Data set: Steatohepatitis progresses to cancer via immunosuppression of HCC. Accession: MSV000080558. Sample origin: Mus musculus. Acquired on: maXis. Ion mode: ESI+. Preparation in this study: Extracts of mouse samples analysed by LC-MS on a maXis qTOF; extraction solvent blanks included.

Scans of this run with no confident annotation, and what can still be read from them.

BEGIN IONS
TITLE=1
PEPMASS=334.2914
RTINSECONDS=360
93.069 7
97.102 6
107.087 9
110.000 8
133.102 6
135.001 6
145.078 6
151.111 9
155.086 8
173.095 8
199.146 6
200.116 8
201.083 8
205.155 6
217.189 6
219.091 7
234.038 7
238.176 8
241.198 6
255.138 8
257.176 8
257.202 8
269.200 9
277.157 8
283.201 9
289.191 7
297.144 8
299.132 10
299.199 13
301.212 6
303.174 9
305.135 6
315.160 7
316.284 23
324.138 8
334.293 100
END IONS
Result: Tentative composition C18H40NO4+. This scan alone may not settle the call.

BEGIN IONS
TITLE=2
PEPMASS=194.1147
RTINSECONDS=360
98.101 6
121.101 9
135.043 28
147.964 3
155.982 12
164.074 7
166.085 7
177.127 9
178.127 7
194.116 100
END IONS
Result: Tentative composition C11H16NO2+. This scan alone may not settle the call.

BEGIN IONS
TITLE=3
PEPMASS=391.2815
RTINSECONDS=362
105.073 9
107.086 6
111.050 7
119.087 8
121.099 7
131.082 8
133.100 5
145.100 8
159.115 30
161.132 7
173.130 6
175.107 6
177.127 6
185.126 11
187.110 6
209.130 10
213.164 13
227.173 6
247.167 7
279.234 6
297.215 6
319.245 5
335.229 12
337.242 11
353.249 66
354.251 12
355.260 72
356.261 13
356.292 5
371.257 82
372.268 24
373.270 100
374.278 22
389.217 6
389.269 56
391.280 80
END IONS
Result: The ion is C24H39O4+.

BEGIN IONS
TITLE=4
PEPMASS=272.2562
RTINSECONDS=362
79.052 8 C6H7+ loss of C10H27NO2
81.068 7 C6H9+ loss of C10H25NO2
95.086 6 C7H11+ loss of C9H23NO2
110.102 7
121.100 6 C9H13+ loss of C7H21NO2
133.101 10 C10H13+ loss of C6H21NO2
149.097 8
165.015 10
167.039 7
171.982 7
175.148 6
176.112 6
180.099 11
182.188 6 C12H24N+ loss of C4H10O2
183.178 13
190.111 10
198.067 9
199.126 6
209.109 7
218.117 11
223.010 6
225.223 7
226.740 9
227.112 7
236.233 7 C16H30N+ loss of 2 H2O
237.240 7
238.247 9
241.138 7
252.121 8
254.244 100 C16H32NO+ loss of H2O
255.249 30
257.263 6
262.111 9
265.177 6
270.264 6
272.256 12 C16H34NO2+ precursor
END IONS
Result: Tentative composition C16H34NO2+. (p = 0.80)

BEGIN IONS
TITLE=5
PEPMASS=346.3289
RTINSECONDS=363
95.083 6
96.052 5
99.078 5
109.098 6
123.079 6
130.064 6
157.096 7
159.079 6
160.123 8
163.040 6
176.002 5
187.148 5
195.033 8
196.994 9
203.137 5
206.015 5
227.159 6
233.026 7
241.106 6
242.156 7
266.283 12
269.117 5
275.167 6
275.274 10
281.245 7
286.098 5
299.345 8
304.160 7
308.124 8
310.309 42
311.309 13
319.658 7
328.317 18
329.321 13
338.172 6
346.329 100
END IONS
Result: Tentative composition C20H44NO3+.

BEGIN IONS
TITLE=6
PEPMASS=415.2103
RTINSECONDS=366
107.086 4
119.044 2
119.084 100 C9H11+
120.088 7
121.094 2
129.103 3
130.085 3
133.065 2
135.079 13 C9H11O+
135.113 2
136.083 2
147.116 4
161.132 7 C12H17+
162.139 2
175.148 2
181.119 2
187.106 2
199.141 2
201.160 2
203.181 2
207.135 2
213.162 3
237.775 2
271.209 2
275.196 2
281.144 2
291.217 1
295.219 1
339.253 2
357.278 24
358.279 9
375.287 4
393.291 2
397.307 2
413.295 4
415.210 12 C24H31O6+ precursor
END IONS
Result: Likely formula C24H30O6 ([M+H]+, ion C24H31O6+). (p = 0.79).
Possible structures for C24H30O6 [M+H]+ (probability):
  Austinoneol, C=C1C2(C)CC3=C(C)C4(C=CC(=O)OC4(C)C)CCC3(C)C1(C(=O)OC)C(=O)C2O (0.10)
  Dimethyldibenzylidene sorbitol, Cc1ccc(C2OC3COC(c4ccc(C)c(C)c4)OC3C(C(O)CO)O2)cc1C (0.04)
  CCc1ccc(C2OC3COC(c4ccc(CC)cc4)OC3C(C(O)CO)O2)cc1 (0.03)
  none of these (0.83)

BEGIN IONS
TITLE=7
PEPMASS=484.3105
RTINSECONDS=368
95.084 8 C7H11+
99.076 4
125.096 5 C8H13O+
126.020 16 C2H8NO3S+
137.132 5 C10H17+
143.105 4
147.113 5
161.094 5 C11H13O+
161.131 6 C12H17+
165.094 4
205.095 5
208.061 6 C7H14NO4S+
209.147 4
215.177 5 C16H23+
231.175 5 C13H27OS+
259.204 5
279.230 61 C18H31O2+
280.231 9
281.245 4
307.261 4
323.277 5
341.280 11 C24H37O+ loss of C2H9NO4S
344.221 6 C18H34NO3S+ loss of C8H12O2
437.256 4
447.285 5
449.270 4
459.174 4
463.203 4
464.346 7
465.336 4
466.296 100 C26H44NO4S+ loss of H2O
467.299 27
468.301 5
468.331 4
482.225 5
482.270 8
END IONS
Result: Tentatively Taurolithocholic acid, CC(CCC(=O)NCCS(=O)(=O)O)C1CCC2C3CCC4CC(O)CCC4(C)C3CCC12C or a related isomer (C26H45NO5S, [M+H]+). Likely class: Steroids and steroid derivatives. (p = 0.56).
Possible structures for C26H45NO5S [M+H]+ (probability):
  Taurolithocholic acid, CC(CCC(=O)NCCS(=O)(=O)O)C1CCC2C3CCC4CC(O)CCC4(C)C3CCC12C (0.26)
  none of these (0.74)

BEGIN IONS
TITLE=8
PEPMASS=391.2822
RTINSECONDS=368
119.082 9
121.096 12
123.114 7 C9H15+
131.083 8 C10H11+
133.099 12 C10H13+
143.087 17
145.099 28 C11H13+
147.114 11 C11H15+
151.110 9 C10H15O+
159.117 8 C12H15+
193.121 8 C12H17O2+ loss of C12H22O2
217.157 7 C15H21O+ loss of C9H18O3
229.154 12
241.155 11
247.164 7
249.177 9
253.190 12
259.166 9 C17H23O2+ loss of C7H16O2
262.182 9
275.203 12
319.245 17
333.275 9 C22H37O2+ loss of C2H2O2
337.253 53
338.252 16
339.261 8
345.243 8
353.248 11
355.259 100 C24H35O2+ loss of 2 H2O
356.265 15
357.278 15
371.254 27
373.222 8
373.273 99 C24H37O3+ loss of H2O
374.279 14
389.265 15
391.286 41
END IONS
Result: Tentatively 3a,7k-chenodeoxy-cholic-acid, CC(CCC(=O)O)C1CCC2C3C(=O)CC4CC(O)CCC4(C)C3CCC12C or a related isomer (C24H38O4, [M+H]+). Likely class: Steroids and steroid derivatives. (p = 0.62).
Possible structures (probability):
  3a,7k-chenodeoxy-cholic-acid, CC(CCC(=O)O)C1CCC2C3C(=O)CC4CC(O)CCC4(C)C3CCC12C as [M+H]+ (0.28)
  3beta-Hydroxy-11-oxo-5beta-cholan-24-oic Acid, CC(CCC(=O)O)C1CCC2C3CCC4CC(O)CCC4(C)C3C(=O)CC12C as [M+H]+ (0.09)
  CC(CCC(=O)O)C1CCC2C3CC(=O)C4CC(O)CCC4(C)C3CCC12C as [M+H]+ (0.08)
  6a,12a-Dihydroxylithocholic acid, CC(CCC(=O)O)C1CCC2C3CC(O)C4CC(O)CCC4(C)C3CC(O)C12C as [M+H-H2O]+ (0.05)
  CC(CCC(=O)O)C1CCC2C3CCC4CCCCC4(C)C3C(=O)C(O)C12C as [M+H]+ (0.03)
  none of these (0.47)

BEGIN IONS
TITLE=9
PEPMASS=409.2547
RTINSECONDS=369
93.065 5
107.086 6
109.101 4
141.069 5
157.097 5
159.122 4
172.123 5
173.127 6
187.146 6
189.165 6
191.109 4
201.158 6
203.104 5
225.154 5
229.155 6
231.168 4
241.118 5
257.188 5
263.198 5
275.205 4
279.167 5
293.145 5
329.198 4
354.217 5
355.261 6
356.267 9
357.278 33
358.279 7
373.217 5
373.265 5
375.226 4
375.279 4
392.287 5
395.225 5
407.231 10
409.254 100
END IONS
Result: Mass differences fit C6H10O4 to 263.198. Small ions: 109.101 C8H13+, 107.086 C8H11+. Formula: undetermined. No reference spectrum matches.

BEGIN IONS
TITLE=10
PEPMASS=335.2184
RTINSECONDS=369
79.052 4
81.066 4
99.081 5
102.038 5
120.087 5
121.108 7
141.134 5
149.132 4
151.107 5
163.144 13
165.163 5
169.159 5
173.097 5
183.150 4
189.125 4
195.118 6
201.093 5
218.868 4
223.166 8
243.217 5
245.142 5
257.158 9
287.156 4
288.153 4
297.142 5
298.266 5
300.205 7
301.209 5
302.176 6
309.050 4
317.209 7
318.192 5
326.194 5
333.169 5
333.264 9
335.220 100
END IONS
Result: Tentative composition C20H31O4+. This scan alone may not settle the call.

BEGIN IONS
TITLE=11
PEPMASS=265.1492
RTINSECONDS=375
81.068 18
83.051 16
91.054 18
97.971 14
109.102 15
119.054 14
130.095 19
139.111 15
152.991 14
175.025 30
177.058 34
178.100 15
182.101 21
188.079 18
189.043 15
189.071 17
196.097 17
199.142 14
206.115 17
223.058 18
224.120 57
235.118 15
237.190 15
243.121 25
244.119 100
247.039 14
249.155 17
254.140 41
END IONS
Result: Small ions: 130.095 C5H12N3O+, 109.102 C8H13+, 91.054 C7H7+. Commonly read as 91.054 (benzyl or tropylium), though other structures fit. Formula: undetermined. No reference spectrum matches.

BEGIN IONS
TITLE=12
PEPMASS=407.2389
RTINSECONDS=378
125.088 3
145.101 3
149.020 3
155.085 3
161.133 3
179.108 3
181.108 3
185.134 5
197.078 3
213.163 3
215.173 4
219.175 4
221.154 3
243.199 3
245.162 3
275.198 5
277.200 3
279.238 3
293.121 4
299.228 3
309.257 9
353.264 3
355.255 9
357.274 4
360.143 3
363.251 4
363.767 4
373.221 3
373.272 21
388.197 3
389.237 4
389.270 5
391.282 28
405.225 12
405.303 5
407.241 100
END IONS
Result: Mass differences fit C5H8O4 to 275.198. Small ions: 155.085 C12H11+. Formula: undetermined. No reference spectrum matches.

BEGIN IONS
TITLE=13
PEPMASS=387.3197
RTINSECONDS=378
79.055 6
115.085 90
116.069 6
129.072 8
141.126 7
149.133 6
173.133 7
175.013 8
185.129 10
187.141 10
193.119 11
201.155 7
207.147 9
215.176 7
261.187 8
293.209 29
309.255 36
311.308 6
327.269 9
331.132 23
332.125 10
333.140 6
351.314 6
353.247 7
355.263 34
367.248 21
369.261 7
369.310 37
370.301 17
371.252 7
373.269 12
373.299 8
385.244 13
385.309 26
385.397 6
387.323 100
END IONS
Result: Mass differences fit H2O to 369.310. Small ions: 116.069 C5H10NO2+, 115.085 C5H11N2O+. Formula: undetermined. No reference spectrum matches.

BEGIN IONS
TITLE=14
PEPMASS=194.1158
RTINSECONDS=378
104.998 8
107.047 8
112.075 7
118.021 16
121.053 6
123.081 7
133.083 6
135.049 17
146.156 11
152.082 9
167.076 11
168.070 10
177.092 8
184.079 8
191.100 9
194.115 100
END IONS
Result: Tentative composition C11H16NO2+. This scan alone may not settle the call.

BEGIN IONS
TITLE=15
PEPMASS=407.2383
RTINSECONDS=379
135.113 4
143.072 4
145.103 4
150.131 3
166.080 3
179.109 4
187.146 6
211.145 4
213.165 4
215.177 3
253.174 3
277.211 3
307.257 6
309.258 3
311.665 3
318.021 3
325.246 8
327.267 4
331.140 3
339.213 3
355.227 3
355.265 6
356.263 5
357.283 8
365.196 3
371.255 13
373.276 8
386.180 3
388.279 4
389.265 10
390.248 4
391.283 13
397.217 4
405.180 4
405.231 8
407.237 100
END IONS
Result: Mass differences fit H3PO4 to 309.258. Formula: undetermined. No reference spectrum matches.

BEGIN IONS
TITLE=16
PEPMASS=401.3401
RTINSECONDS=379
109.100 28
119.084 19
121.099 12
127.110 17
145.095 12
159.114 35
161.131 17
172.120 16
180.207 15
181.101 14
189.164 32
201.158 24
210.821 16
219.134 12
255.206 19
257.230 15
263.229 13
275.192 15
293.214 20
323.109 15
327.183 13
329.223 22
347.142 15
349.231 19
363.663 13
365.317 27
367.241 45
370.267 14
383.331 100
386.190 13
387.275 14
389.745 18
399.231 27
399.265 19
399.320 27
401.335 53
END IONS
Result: The ion is C27H45O2+. Much of the strong signal is not assigned to this ion.
